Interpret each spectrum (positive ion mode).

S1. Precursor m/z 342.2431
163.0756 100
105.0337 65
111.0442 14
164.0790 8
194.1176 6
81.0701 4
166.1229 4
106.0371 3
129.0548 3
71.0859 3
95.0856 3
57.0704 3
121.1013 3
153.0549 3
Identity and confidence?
Best ion formula, uncertain: C22H32NO2+. Retention time: 336 s.
Peaks: 81.0701 C6H9+; 105.0337 C7H5O+; 111.0442 C6H7O2+; 163.0756 C10H11O2+; 194.1176 C11H16NO2+

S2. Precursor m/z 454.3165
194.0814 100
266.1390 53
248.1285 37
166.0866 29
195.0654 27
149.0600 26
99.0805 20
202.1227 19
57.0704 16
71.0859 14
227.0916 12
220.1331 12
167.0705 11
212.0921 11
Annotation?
Best ion formula, uncertain: C25H44NO6+. The call may need more than this one scan. Retention time: 313 s.
Peaks: 57.0704 C4H9+; 71.0859 C5H11+; 99.0805 C6H11O+; 149.0600 C9H9O2+; 166.0866 C9H12NO2+; 167.0705 C9H11O3+; 194.0814 C10H12NO3+; 195.0654 C10H11O4+; 202.1227 C13H16NO+; 212.0921 C10H14NO4+; 220.1331 C13H18NO2+; 227.0916 C11H15O5+; 248.1285 C14H18NO3+; 266.1390 C14H20NO4+

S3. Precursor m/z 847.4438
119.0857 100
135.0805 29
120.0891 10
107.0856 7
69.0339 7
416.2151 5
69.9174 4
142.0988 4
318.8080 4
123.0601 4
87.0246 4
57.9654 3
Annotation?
By mass alone: 135.0805 C9H11O+, 119.0857 C9H11+, 107.0856 C8H11+, 69.0339 C4H5O+. Retention time: 276 s.

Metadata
Sample origin: Mus musculus
Instrument: Q Exactive
Sample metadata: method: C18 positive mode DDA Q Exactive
Title: Maternal Infant Mouse Antibiotics
Tags: antibiotics, milk
Repository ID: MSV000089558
